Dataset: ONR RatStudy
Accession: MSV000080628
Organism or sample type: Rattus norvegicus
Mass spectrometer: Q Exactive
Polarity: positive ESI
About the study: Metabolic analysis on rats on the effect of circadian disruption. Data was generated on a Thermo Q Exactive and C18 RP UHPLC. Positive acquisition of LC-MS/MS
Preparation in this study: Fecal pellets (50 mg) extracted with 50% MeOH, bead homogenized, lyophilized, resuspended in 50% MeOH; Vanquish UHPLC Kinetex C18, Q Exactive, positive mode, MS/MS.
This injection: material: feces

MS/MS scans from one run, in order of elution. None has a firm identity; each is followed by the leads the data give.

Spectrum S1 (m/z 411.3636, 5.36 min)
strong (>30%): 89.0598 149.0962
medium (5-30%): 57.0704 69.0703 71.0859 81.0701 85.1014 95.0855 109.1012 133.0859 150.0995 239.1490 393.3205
By mass alone: 95.0855 C7H11+, 89.0598 C4H9O2+, 81.0701 C6H9+, 71.0859 C5H11+, 57.0704 C4H9+.

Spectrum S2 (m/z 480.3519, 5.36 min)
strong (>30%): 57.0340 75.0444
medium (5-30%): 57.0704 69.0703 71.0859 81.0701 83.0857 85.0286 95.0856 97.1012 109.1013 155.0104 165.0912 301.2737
Ranked ion formulas (unconfirmed): C24H50NO8+ 0.67. Top candidate: [M+NH4]+ of C24H46O8. If C24H50NO8+: fragments: 97.1012 C7H13+, 83.0857 C6H11+, 75.0444 C3H7O2+, 57.0340 C3H5O+.

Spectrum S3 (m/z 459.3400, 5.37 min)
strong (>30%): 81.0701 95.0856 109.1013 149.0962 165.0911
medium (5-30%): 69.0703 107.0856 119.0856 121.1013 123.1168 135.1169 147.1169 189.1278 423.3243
By mass alone: 121.1013 C9H13+, 109.1013 C8H13+, 107.0856 C8H11+, 95.0856 C7H11+, 81.0701 C6H9+. Ranked ion formulas (unconfirmed): C24H47N2O6+ 0.09.

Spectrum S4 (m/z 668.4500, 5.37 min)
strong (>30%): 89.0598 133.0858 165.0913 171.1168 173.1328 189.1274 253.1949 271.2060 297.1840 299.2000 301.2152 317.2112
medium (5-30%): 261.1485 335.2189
Likely formula C40H58O7 ([M+NH4]+, ion C40H62NO7+). This scan alone may not settle the call. (p = 0.84)

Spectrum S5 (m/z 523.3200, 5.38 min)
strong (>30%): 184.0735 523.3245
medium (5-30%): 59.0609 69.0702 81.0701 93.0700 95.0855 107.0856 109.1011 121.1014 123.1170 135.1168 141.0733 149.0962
By mass alone: 109.1011 C8H13+, 107.0856 C8H11+, 95.0855 C7H11+, 81.0701 C6H9+, 59.0609 C2H7N2+. Ranked ion formulas (unconfirmed): C28H47N2O5S+ 0.36.

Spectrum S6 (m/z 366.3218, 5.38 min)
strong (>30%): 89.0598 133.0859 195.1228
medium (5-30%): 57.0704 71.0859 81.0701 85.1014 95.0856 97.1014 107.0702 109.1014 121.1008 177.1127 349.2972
Peaks explained: 349.2972 C19H41O5+, 195.1228 C8H19O5+, 71.0859 C5H11+, 57.0704 C4H9+. [M+NH4]+ of C19H40O5; a weak lead is 2-[2-[2-(2-undecoxyethoxy)ethoxy]ethoxy]ethanol, CCCCCCCCCCCOCCOCCOCCOCCO or something close to it. Class: Organooxygen compounds. (p = 0.51).
Candidates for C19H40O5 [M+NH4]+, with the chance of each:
- 2-[2-[2-(2-undecoxyethoxy)ethoxy]ethoxy]ethanol, CCCCCCCCCCCOCCOCCOCCOCCO (0.26)
- none of these (0.74)

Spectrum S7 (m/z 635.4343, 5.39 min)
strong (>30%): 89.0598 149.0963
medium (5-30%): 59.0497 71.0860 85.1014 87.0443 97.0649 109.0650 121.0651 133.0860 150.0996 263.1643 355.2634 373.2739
Best ion formula, uncertain: C31H64NaO11+. This ion alone may not settle the call. (p = 0.73)

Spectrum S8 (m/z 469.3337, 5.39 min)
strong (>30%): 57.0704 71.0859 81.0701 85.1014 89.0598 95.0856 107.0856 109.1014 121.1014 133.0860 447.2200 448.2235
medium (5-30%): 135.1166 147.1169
Best ion formula, uncertain: C30H45O4+. This scan alone may not settle the call. (p = 0.58)

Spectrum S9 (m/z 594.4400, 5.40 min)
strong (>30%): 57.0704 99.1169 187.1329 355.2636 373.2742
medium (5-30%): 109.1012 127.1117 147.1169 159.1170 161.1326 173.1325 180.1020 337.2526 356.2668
Fragment formulas: 187.1329 C10H19O3+, 99.1169 C7H15+, 57.0704 C4H9+. Best ion formula, uncertain: C34H60NO7+. (p = 0.52)

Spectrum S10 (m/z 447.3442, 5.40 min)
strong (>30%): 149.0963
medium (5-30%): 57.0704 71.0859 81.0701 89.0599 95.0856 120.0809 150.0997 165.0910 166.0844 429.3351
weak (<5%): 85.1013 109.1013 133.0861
Best ion formula, uncertain: C28H47O4+. This scan alone may not settle the call. (p = 0.59)

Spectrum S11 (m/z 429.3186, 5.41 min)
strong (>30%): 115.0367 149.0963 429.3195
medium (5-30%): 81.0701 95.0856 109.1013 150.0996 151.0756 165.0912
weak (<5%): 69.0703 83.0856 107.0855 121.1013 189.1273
By mass alone: 121.1013 C9H13+, 109.1013 C8H13+, 95.0856 C7H11+, 81.0701 C6H9+, 69.0703 C5H9+.

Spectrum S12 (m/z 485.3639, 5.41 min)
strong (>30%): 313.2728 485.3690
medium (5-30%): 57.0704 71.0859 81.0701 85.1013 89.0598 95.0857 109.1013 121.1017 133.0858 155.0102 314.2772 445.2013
By mass alone: 95.0857 C7H11+, 89.0598 C4H9O2+, 85.1013 C6H13+, 71.0859 C5H11+, 57.0704 C4H9+.

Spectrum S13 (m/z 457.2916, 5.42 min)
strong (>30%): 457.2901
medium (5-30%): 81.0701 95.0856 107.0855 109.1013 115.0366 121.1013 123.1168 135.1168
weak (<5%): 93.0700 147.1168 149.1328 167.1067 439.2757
By mass alone: 123.1168 C9H15+, 121.1013 C9H13+, 109.1013 C8H13+, 95.0856 C7H11+, 81.0701 C6H9+.

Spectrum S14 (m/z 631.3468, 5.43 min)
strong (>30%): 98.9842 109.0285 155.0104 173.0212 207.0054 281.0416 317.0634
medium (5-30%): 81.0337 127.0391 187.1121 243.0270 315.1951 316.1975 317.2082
No confident match or formula.

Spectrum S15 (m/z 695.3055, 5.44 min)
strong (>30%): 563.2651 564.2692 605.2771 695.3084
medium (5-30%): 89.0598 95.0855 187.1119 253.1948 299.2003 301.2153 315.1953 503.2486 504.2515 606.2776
Precursor loses C5H8O4 to 563.2651. Assigned ions: 605.2771 C36H37N4O5+, 315.1953 C20H27O3+, 95.0855 C7H11+. Best ion formula, uncertain: C39H43N4O8+. (p = 0.53)

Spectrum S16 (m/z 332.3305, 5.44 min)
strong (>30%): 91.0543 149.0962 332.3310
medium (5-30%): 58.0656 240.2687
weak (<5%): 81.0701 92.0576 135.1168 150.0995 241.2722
Likely Benzyl-dimethyl-tetradecylammonium, CCCCCCCCCCCCCC[N+](C)(C)Cc1ccccc1 or a close isomer (C23H42N, [M]+). Class: Benzene and substituted derivatives. (p = 0.77).
Candidates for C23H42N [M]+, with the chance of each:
- Benzyl-dimethyl-tetradecylammonium, CCCCCCCCCCCCCC[N+](C)(C)Cc1ccccc1 (0.77)
- none of these (0.23)

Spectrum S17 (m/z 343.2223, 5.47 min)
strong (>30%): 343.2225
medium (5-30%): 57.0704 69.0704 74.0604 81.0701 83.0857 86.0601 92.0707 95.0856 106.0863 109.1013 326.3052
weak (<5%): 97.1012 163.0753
By mass alone: 109.1013 C8H13+, 95.0856 C7H11+, 92.0707 C3H10NO2+, 81.0701 C6H9+, 74.0604 C3H8NO+.

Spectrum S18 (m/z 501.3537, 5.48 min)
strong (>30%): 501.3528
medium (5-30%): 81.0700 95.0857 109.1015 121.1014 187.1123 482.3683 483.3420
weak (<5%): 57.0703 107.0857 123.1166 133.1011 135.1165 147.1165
Precursor loses H2O to 483.3420. Best ion formula, uncertain: C29H50NaO5+. This scan alone may not settle the call. (p = 0.72)

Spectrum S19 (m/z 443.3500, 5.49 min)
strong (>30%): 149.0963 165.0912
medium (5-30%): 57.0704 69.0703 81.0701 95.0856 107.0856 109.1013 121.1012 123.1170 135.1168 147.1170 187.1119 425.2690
Best ion formula, uncertain: C29H47O3+. This scan alone may not settle the call. (p = 0.86)

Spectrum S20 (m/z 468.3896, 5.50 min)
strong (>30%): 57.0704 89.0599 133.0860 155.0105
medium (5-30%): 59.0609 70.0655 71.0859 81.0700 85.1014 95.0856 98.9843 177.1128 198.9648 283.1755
Assigned ions: 71.0859 C5H11+, 57.0704 C4H9+. Likely formula C24H50O7 ([M+NH4]+, ion C24H54NO7+). Class: Organooxygen compounds. (p = 0.78).
Candidates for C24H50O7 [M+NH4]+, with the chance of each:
- Hexaethylene glycol monododecyl ether, CCCCCCCCCCCCOCCOCCOCCOCCOCCOCCO (0.16)
- CCCCCCCC(CCCC)OCCOCCOCCOCCOCCOCCO (0.06)
- CCCCCCCCCCC(C)OCCOCCOCCOCCOCCOCCO (in silico) (0.05)
- none of these (0.73)

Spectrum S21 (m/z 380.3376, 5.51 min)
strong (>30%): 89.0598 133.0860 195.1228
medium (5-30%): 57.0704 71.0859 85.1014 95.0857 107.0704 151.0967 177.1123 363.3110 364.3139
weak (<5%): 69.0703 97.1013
Precursor loses NH3 to 363.3110. Likely 3,6,9,12-Tetraoxatetracosan-1-ol, CCCCCCCCCCCCOCCOCCOCCOCCO or a close isomer (C20H42O5, [M+NH4]+). Class: Organooxygen compounds. (p = 0.80).
Candidates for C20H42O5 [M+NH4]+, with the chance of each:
- 3,6,9,12-Tetraoxatetracosan-1-ol, CCCCCCCCCCCCOCCOCCOCCOCCO (0.80)
- 2-[2-[2-[2-(3-methylundecoxy)ethoxy]ethoxy]ethoxy]ethanol, CCCCCCCCC(C)CCOCCOCCOCCOCCO (0.06)
- none of these (0.14)

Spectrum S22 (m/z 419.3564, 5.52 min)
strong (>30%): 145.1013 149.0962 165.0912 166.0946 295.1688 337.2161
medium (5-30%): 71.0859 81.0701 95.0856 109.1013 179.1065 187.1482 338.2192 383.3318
By mass alone: 145.1013 C11H13+, 109.1013 C8H13+, 95.0856 C7H11+, 81.0701 C6H9+, 71.0859 C5H11+.

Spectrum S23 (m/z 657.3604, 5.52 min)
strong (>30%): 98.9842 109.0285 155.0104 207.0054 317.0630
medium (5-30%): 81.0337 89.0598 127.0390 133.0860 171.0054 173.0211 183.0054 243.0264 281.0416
By mass alone: 89.0598 C4H9O2+. Ranked ion formulas (unconfirmed): C35H54NaO10+ 0.18.

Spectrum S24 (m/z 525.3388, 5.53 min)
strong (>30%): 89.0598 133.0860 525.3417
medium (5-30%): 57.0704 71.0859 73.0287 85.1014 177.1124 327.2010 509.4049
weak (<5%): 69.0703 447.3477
By mass alone: 89.0598 C4H9O2+, 85.1014 C6H13+, 73.0287 C3H5O2+, 71.0859 C5H11+, 57.0704 C4H9+. Ranked ion formulas (unconfirmed): C24H49N2O10+ 0.27.

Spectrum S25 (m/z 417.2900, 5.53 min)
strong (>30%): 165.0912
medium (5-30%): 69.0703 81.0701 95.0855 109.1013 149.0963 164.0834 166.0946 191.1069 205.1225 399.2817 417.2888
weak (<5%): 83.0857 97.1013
By mass alone: 109.1013 C8H13+, 95.0855 C7H11+, 81.0701 C6H9+, 69.0703 C5H9+. Ranked ion formulas (unconfirmed): C21H42N2O4P+ 0.28.

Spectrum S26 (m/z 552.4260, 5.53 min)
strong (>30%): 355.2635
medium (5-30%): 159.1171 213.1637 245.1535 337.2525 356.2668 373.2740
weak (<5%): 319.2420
Fragments: 245.1535 C16H21O2+, 213.1637 C16H21+, 159.1171 C12H15+. Ion formula C32H58NO6+; adduct and structure open. Some main peaks are unassigned, so the spectrum may be mixed.

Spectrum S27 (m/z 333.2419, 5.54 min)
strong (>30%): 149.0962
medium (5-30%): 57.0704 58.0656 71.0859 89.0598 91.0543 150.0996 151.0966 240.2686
Best ion formula, uncertain: C21H33O3+. The call may need more than this one scan. (p = 0.67)

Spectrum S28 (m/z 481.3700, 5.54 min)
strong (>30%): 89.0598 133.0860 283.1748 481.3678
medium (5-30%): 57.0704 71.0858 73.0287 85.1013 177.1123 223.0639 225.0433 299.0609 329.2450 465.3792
By mass alone: 89.0598 C4H9O2+, 85.1013 C6H13+, 73.0287 C3H5O2+, 71.0858 C5H11+, 57.0704 C4H9+.

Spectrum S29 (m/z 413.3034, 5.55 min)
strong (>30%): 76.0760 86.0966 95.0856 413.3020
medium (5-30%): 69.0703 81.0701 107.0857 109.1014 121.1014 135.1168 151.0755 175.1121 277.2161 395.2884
By mass alone: 135.1168 C10H15+, 109.1014 C8H13+, 95.0856 C7H11+, 86.0966 C5H12N+, 76.0760 C3H10NO+. Ranked ion formulas (unconfirmed): C22H41N2O5+ 0.38.
